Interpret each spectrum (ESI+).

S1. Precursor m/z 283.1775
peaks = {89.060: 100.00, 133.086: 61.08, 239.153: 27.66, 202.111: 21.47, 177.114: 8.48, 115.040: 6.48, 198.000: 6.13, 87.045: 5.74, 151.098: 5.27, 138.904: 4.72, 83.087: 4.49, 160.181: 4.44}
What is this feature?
Fragments with one fitting formula: 151.098 C7H11N4+, 133.086 C6H13O3+, 89.060 C4H9O2+. Ranked ion formulas (unconfirmed): C13H23N4O3+ (score 0.10, explains 75%). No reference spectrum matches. RT = 92 s

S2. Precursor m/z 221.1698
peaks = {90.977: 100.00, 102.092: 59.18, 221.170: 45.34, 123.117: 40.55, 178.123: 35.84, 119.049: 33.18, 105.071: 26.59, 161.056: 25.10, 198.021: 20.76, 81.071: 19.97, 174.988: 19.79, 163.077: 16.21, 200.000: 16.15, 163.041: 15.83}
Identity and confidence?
Fragments with one fitting formula: 102.092 C5H12NO+. No formula scored well. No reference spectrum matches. RT = 121 s

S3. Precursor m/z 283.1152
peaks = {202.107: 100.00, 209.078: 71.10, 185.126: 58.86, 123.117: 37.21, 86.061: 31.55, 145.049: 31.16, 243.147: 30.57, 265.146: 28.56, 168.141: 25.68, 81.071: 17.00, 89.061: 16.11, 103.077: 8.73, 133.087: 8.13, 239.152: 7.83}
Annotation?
Ion formula probably C12H20NaO6+. A better scan would help confirm this. RT = 130 s

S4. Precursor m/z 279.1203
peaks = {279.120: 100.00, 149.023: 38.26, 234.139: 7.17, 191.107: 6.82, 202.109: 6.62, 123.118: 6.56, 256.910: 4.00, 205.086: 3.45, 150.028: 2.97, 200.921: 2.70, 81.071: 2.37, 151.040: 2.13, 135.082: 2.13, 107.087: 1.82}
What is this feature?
Ion C13H20NaO5+, likely [M+Na]+ of C13H20O5; structure open. This ion alone may not settle the call. Estimated probability 0.86. RT = 157 s.
Annotated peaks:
  279.120 precursor
  205.086 C12H13O3+ (loss of CH7NaO2)
  191.107 C12H15O2+ (loss of CH5NaO3)
  151.040 C8H7O3+ (loss of C5H13NaO2)
  149.023 C8H5O3+ (loss of C5H15NaO2)
  107.087 C8H11+ (loss of C5H9NaO5)
  81.071 C6H9+ (loss of C7H11NaO5)

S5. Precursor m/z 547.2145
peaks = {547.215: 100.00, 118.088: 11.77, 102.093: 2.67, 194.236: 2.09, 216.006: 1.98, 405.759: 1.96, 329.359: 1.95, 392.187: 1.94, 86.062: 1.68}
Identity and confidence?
Ion formula C26H36NaO11+; adduct and structure open. A better scan would help confirm this. RT = 158 s

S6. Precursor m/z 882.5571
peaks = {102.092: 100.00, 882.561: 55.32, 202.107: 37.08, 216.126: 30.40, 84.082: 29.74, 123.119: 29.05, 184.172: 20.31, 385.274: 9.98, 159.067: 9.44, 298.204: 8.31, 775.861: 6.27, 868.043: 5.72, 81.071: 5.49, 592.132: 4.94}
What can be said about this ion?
Fragments with one fitting formula: 159.067 C8H7N4+, 102.092 C5H12NO+. No formula scored well. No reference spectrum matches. RT = 183 s

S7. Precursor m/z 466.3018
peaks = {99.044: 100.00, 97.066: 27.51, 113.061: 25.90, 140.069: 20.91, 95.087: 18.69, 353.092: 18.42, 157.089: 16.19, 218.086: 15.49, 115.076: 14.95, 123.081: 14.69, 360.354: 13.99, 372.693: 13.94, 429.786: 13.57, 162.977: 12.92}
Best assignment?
Ion C22H44NO9+, likely [M+NH4]+ of C22H40O9; structure open. A better scan would help confirm this. Estimated probability 0.82. RT = 242 s.
Annotated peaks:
  157.089 C11H11N+•
  123.081 C8H11O+
  115.076 C6H11O2+
  113.061 C6H9O2+
  99.044 C5H7O2+
  97.066 C6H9O+

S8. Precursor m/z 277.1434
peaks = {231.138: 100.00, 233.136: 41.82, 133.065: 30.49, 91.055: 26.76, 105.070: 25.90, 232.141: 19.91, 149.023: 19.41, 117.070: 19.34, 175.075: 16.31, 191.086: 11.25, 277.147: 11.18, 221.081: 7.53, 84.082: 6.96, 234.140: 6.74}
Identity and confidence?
Ion formula probably C16H21O4+. May be an in-source fragment. Estimated probability 0.77. RT = 277 s.
Annotated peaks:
  277.147 precursor
  231.138 C15H19O2+ (loss of CH2O2)
  221.081 C12H13O4+ (loss of C4H8)
  191.086 C15H11+ (loss of CH10O4)
  175.075 C11H11O2+ (loss of C5H10O2)
  149.023 C8H5O3+ (loss of C8H16O)
  133.065 C9H9O+ (loss of C7H12O3)
  117.070 C9H9+ (loss of C7H12O4)
  105.070 C8H9+ (loss of C8H12O4)
  91.055 C7H7+ (loss of C9H14O4)

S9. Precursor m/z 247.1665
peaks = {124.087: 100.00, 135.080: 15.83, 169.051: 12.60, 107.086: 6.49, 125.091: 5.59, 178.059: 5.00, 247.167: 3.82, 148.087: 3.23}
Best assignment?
Ion formula probably C12H19N6+. This ion alone may not settle the call. Estimated probability 0.72. RT = 292 s.
Annotated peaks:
  247.167 precursor
  135.080 C7H9N3+•
  124.087 C6H10N3+ (loss of C6H9N3)
  107.086 C8H11+ (loss of C4H8N6)

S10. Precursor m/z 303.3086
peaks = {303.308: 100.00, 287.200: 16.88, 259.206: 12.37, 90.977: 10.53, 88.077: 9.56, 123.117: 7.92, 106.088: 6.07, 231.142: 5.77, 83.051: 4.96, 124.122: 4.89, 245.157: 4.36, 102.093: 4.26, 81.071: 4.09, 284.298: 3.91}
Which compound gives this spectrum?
Ion formula probably C18H40NO2+. The selected precursor is its M+1 isotope peak. RT = 299 s

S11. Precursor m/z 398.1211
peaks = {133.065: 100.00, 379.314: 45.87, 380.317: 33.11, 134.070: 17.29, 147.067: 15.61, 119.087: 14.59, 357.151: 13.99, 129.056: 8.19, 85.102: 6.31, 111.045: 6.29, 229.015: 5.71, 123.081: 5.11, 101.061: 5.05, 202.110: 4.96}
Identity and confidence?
Fragments with one fitting formula: 147.067 C7H7N4+, 123.081 C8H11O+. No formula scored well. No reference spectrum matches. RT = 299 s

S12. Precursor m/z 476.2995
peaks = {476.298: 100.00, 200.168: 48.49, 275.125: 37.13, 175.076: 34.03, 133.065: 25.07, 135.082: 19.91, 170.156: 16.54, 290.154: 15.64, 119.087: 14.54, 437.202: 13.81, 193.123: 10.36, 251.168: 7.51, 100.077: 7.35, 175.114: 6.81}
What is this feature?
Ion formula probably C25H43NNaO6+. This ion alone may not settle the call. RT = 305 s

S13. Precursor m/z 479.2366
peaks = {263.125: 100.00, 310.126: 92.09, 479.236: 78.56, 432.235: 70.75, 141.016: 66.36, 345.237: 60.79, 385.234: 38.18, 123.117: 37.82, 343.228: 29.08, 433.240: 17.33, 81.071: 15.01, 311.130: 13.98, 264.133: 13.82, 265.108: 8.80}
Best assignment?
Ion C22H36N2NaO8+, likely [M+Na]+ of C22H36N2O8; structure open. Estimated probability 0.89. RT = 329 s.
Annotated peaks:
  479.236 precursor
  385.234 C19H33N2O6+ (loss of C3H3NaO2)
  310.126 C13H21NNaO6+ (loss of C9H15NO2)
  265.108 C14H17O5+
  141.016 C4H6NaO4+
  123.117 C9H15+
  81.071 C6H9+

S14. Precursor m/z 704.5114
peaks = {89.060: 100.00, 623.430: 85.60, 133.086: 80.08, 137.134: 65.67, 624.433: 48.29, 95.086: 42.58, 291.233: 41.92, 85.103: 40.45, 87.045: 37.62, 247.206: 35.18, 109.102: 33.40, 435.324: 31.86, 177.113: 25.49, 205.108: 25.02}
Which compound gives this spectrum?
Fragments with one fitting formula: 133.086 C6H13O3+, 109.102 C8H13+, 95.086 C7H11+, 89.060 C4H9O2+, 87.045 C4H7O2+. No formula scored well. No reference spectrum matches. RT = 333 s

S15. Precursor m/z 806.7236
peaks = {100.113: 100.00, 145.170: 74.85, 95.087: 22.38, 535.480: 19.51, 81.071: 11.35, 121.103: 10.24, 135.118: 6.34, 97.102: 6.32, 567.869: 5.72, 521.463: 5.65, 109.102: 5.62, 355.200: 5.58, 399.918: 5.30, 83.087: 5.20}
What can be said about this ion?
Ion formula C50H96NO6+; adduct and structure open. A better scan would help confirm this. RT = 370 s

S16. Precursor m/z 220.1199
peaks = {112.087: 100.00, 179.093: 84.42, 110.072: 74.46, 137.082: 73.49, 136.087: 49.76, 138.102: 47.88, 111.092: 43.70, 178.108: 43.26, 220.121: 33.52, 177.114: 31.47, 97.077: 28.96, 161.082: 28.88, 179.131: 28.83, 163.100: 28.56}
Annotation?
Ion formula probably C10H14N5O+. Estimated probability 0.69. RT = 387 s.
Annotated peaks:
  220.121 precursor
  179.093 C8H11N4O+ (loss of C2H3N)
  178.108 C8H12N5+ (loss of C2H2O)
  161.082 C8H9N4+ (loss of C2H5NO)
  138.102 C7H12N3+ (loss of C3H2N2O)
  137.082 C6H9N4+ (loss of C4H5NO)
  136.087 C7H10N3+ (loss of C3H4N2O)
  112.087 C5H10N3+ (loss of C5H4N2O)
  111.092 C6H11N2+ (loss of C4H3N3O)
  110.072 C5H8N3+ (loss of C5H6N2O)
  97.077 C5H9N2+ (loss of C5H5N3O)

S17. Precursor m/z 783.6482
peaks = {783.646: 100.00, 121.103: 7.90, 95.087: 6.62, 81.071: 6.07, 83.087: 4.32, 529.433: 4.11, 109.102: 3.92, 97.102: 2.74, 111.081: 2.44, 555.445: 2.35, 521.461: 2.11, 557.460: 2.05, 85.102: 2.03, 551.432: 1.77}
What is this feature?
Ion formula C48H88NaO6+; adduct and structure open. This ion alone may not settle the call. RT = 452 s

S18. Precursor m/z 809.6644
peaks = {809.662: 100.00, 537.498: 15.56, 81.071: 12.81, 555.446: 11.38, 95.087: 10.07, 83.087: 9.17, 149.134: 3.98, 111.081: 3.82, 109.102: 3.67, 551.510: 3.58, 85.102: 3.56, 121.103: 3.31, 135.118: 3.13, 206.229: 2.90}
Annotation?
Ion formula probably C50H90NaO6+. RT = 459 s

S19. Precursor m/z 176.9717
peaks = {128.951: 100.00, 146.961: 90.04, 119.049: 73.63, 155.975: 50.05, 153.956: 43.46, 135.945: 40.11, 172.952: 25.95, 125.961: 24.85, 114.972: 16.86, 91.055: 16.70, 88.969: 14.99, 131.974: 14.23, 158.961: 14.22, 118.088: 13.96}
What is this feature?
Likely inorganic or metal-containing ion. Estimated probability 0.80. RT = 480 s

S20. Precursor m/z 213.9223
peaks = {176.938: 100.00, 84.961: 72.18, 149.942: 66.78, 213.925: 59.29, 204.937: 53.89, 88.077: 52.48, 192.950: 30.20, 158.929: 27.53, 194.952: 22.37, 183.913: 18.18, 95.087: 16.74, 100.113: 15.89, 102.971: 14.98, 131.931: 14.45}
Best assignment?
Likely inorganic or metal-containing ion. Estimated probability 0.80. RT = 489 s

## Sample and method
Listed for the study as a whole: Homo sapiens, environmental samples
Instrument: Orbitrap (Q-Exactive)
Study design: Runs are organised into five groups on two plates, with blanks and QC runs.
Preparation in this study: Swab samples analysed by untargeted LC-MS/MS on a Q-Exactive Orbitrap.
Run details: material: swab
MassIVE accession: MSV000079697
